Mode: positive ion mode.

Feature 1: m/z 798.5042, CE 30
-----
- 86.096; 10 C5H12N+
- 146.982; 19
- 184.073; 100
- 593.459; 3
- 615.439; 29
- 616.443; 4
- 739.431; 8 C38H69KO9P+ (C3H9N lost)
-----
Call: Tentative composition C41H78KNO9P+. The spectrum may be mixed. Eluted at 6.5 min.

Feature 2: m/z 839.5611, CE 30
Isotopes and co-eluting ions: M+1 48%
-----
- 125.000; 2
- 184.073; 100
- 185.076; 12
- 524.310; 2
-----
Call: Composition C46H81NO10P+; not identified further. The selected precursor is its M+1 isotope peak. Eluted at 6.5 min.

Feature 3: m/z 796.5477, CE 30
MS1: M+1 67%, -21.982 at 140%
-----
- 86.096; 4
- 184.053; 5
- 184.073; 100 C5H15NO4P+
- 276.122; 3
- 340.661; 3
- 380.452; 3
- 770.539; 3
-----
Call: Tentatively the lipid PC 36:5;O (C44H78NO9P, [M+H]+). Eluted at 6.5 min.

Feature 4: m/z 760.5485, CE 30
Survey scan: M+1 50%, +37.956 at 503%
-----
- 102.091; 13 C5H12NO+
- 123.117; 11 C9H15+
- 184.073; 100 C5H15NO4P+
- 380.060; 9
- 577.426; 27
- 595.610; 8
-----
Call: Likely formula C41H78NO9P ([M+H]+, ion C41H79NO9P+). Likely class: Glycerophospholipids. Eluted at 6.5 min.

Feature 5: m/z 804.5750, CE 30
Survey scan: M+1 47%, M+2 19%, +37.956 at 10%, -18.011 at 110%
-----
- 86.096; 2
- 184.052; 4
- 184.073; 100 C5H15NO4P+
- 185.077; 7
-----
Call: Tentative composition C43H83NO10P+. Eluted at 6.5 min.

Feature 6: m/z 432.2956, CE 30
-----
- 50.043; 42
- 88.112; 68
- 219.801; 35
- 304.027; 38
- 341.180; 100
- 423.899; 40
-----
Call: Tentative composition C22H42NO7+. This scan alone may not settle the call. Some main peaks are unassigned, so the spectrum may be mixed. The spectrum may be mixed. Eluted at 6.5 min.

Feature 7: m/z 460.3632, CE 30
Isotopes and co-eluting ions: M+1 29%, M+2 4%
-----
- 64.958; 4
- 71.086; 5 C5H11+
- 77.023; 4 C2H5O3+
- 88.112; 4
- 95.085; 5 C7H11+
- 109.101; 5 C8H13+
- 159.065; 100 C7H11O4+
- 325.046; 5
- 383.316; 70
-----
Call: Tentative composition C25H50NO6+. Eluted at 6.5 min.

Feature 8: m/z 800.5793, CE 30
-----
- 86.096; 4 C5H12N+
- 146.982; 3
- 184.073; 100 C5H15NO4P+
- 185.077; 5
- 617.448; 4
-----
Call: Tentative composition C44H83NO9P+. Likely class: Glycerophospholipids. The spectrum may be mixed. Eluted at 6.5 min.

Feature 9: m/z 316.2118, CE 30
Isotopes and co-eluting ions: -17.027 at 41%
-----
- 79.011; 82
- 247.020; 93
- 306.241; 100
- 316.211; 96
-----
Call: Tentative composition C16H30NO5+. This scan alone may not settle the call. Some main peaks are unassigned, so the spectrum may be mixed. Eluted at 6.5 min.

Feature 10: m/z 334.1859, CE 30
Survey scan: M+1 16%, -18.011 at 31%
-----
- 84.883; 49
- 87.876; 62
- 97.064; 100 C6H9O+
- 99.044; 58 C5H7O2+
- 101.059; 75 C5H9O2+
- 112.000; 54
- 113.060; 56 C6H9O2+
- 131.071; 59 C6H11O3+
- 165.187; 58
- 258.186; 56
-----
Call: Tentative composition C15H28NO7+. This scan alone may not settle the call. Eluted at 6.5 min.

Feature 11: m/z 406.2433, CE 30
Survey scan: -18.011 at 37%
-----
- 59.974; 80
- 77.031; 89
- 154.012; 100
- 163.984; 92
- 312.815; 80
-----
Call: Tentative composition C19H36NO8+. This scan alone may not settle the call. Some main peaks are unassigned, so the spectrum may be mixed. Eluted at 6.5 min.

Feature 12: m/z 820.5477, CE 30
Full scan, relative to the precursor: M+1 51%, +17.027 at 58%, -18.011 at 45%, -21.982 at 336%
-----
- 86.097; 5 C5H12N+
- 184.073; 100
- 346.052; 3
- 401.197; 3
- 637.482; 12 C41H65O5+
- 744.096; 4
- 761.482; 4
-----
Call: Tentative composition C44H80NNaO9P+. This ion alone may not settle the call. Eluted at 6.5 min.

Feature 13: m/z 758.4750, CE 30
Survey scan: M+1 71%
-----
- 81.070; 25 C6H9+
- 84.081; 6 C5H10N+
- 91.054; 34 C7H7+
- 93.070; 27 C7H9+
- 95.085; 28 C7H11+
- 97.064; 6 C6H9O+
- 102.091; 19 C5H12NO+
- 105.070; 26 C8H9+
- 107.085; 18 C8H11+
- 109.101; 12 C8H13+
- 117.070; 19 C9H9+
- 119.085; 41 C9H11+
- 121.101; 23 C9H13+
- 123.117; 13 C9H15+
- 129.069; 7 C10H9+
- 131.085; 20 C10H11+
- 133.101; 22 C10H13+
- 135.116; 10 C10H15+
- 143.086; 7 C11H11+
- 145.101; 18 C11H13+
- 147.117; 10 C11H15+
- 157.101; 6 C12H13+
- 159.116; 14 C12H15+
- 161.132; 28 C12H17+
- 171.116; 8 C13H15+
- 173.132; 8 C13H17+
- 179.143; 6 C12H19O+
- 184.073; 47 C5H15NO4P+
- 201.163; 11 C15H21+
- 202.107; 11 C9H16NO4+
- 328.263; 12 C22H34NO+
- 333.242; 46 C21H33O3+
- 359.258; 15 C23H35O3+
- 535.438; 5
- 617.452; 100
- 618.459; 14
-----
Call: Composition C43H69NO8P+; not identified further. Likely class: Glycerophospholipids. Eluted at 6.5 min.

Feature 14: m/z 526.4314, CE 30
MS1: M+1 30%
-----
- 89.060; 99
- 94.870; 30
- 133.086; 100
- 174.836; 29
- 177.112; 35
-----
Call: Likely formula C27H56O8 ([M+NH4]+, ion C27H60NO8+). This scan alone may not settle the call. Eluted at 6.5 min.
Chance of each structure for C27H56O8 [M+NH4]+: CCCCCCCCCCCCCOCCOCCOCCOCCOCCOCCOCCO, p=0.21; CCCCCCCCCCCC(C)OCCOCCOCCOCCOCCOCCOCCO (in silico), p=0.05; not listed, p=0.74

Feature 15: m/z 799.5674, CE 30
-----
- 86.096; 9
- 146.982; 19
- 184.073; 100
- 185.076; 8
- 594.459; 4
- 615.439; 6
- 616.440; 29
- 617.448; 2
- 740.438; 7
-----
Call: Probably PC 36:4;O, C44H80NO9P, as [M+H]+. The selected precursor is its M+1 isotope peak. The spectrum may be mixed. Eluted at 6.5 min.

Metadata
Organism or sample type: Caenorhabditis elegans
MS platform: Thermo Orbitrap ID-X Tribrid
Genotype: wild type
Material: whole worms (day 1 adults)
Medium: NGM plates with OP50, 51 mM NaCl
Method: positive mode lipidomics, C18
Time: day 1 adult
Sample: sample source: C.Elegans tissue
Dataset: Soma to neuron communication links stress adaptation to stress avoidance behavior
